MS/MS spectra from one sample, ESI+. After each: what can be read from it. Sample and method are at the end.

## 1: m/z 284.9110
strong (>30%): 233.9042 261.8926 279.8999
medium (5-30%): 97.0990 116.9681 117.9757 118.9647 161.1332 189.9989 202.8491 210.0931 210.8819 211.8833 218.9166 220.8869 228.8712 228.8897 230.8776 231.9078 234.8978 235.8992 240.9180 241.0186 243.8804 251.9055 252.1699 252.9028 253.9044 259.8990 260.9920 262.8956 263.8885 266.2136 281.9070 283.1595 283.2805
Likely inorganic or metal-containing ion. This scan alone may not settle the call. RT = 12.6 min

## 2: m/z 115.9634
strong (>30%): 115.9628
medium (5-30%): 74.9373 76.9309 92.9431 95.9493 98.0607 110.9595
Likely inorganic or metal-containing ion. RT = 12.7 min

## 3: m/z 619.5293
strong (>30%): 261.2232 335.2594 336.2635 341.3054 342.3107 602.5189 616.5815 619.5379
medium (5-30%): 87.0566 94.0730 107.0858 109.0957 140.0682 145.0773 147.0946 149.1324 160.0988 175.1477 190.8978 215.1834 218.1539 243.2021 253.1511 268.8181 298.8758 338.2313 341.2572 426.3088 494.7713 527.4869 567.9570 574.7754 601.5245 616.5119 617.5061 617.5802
Low-mass fragments fit 149.1324 C11H17+, 107.0858 C8H11+, 87.0566 C3H7N2O+. No confident formula. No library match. RT = 12.9 min

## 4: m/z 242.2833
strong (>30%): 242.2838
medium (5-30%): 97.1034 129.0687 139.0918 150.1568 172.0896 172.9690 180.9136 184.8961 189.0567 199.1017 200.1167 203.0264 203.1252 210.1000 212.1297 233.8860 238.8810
Tentative composition C16H36N+. This scan alone may not settle the call. RT = 12.9 min

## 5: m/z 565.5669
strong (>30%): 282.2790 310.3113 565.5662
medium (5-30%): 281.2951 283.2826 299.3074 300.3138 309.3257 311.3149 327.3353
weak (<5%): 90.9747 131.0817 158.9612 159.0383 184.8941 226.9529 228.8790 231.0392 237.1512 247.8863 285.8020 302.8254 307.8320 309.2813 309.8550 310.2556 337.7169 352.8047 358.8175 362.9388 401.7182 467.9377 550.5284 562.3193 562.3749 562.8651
Likely N-[2-(hexadecanoylamino)ethyl]octadecanamide, CCCCCCCCCCCCCCCCCC(=O)NCCNC(=O)CCCCCCCCCCCCCCC or a close isomer (C36H72N2O2, [M+H]+). RT = 13.1 min.
Candidates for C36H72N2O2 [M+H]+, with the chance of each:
  N-[2-(hexadecanoylamino)ethyl]octadecanamide, CCCCCCCCCCCCCCCCCC(=O)NCCNC(=O)CCCCCCCCCCCCCCC: 0.72
  not listed: 0.28

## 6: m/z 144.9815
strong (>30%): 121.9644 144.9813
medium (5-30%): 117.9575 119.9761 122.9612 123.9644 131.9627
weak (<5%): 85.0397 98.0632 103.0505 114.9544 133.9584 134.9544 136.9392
Likely inorganic or metal-containing ion. RT = 13.1 min

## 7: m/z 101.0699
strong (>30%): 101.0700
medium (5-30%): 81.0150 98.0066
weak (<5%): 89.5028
Tentative composition C4H9N2O+. This scan alone may not settle the call. RT = 13.1 min

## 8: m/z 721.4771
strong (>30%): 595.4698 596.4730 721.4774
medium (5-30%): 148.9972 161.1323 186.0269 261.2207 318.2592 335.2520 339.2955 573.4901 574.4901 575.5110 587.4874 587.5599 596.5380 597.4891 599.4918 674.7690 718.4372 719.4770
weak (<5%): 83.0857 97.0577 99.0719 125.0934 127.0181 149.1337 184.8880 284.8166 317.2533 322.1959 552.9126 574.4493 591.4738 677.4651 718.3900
C41H70O8P+; most likely C41H69O8P as [M+H]+. No structure assigned. RT = 13.2 min

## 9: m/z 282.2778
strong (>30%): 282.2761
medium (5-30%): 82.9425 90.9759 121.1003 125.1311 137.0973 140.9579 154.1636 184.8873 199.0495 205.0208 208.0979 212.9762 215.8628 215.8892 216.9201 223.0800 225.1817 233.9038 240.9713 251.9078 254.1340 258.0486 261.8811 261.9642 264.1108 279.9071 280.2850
Tentative composition C18H36NO+. This scan alone may not settle the call. Some main peaks are unassigned, so the spectrum may be mixed. RT = 13.3 min

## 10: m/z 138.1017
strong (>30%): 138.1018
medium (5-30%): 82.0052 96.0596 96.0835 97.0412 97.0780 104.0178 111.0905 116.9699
Mass differences fit HCN to 111.0905. The ion is C7H12N3+. This scan alone may not settle the call. RT = 13.3 min

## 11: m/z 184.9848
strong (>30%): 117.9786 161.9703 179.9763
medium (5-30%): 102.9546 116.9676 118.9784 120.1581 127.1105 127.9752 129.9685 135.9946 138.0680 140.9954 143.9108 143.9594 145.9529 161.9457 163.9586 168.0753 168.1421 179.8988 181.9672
Likely inorganic or metal-containing ion. RT = 13.3 min

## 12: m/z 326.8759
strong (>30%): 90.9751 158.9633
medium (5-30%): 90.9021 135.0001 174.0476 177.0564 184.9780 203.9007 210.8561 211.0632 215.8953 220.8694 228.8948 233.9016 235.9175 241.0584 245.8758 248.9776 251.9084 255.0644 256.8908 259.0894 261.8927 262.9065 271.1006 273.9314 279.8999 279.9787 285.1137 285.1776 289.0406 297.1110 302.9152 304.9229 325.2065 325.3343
Likely inorganic or metal-containing ion. This scan alone may not settle the call. RT = 13.3 min

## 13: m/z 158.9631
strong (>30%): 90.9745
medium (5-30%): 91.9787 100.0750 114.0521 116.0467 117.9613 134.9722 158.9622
Probably not a sample metabolite as such: salt cluster ion, C2H2O4Na3+. This scan alone may not settle the call. RT = 13.4 min

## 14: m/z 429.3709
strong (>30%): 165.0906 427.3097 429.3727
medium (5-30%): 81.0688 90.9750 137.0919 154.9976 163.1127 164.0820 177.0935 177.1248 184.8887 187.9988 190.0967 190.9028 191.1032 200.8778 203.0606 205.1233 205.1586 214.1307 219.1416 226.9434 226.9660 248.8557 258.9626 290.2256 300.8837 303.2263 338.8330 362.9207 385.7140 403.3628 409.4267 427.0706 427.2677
Tentative composition C29H49O2+. RT = 13.4 min

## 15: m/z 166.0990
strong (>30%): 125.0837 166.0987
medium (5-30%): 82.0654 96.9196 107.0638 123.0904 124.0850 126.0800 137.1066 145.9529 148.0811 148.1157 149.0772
Tentative composition C8H12N3O+. This scan alone may not settle the call. RT = 13.4 min

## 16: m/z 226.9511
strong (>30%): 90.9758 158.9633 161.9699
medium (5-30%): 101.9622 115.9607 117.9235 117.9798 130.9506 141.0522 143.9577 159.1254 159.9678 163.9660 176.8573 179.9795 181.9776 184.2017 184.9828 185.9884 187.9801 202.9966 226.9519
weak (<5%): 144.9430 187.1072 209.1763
Likely inorganic or metal-containing ion. This scan alone may not settle the call. RT = 13.5 min

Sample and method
Organism or sample type: Citrus sinensis
MS platform: maXis 4G
Preparation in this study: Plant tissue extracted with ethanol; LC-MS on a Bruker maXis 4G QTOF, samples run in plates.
Health: Non-Survivor
Strain: Ruby Red
Genotype: rootstock: 897 (Cleo x Flying Dragon Trifoliate)
Hlb disease rating: 3
Material: Leaf
Dataset: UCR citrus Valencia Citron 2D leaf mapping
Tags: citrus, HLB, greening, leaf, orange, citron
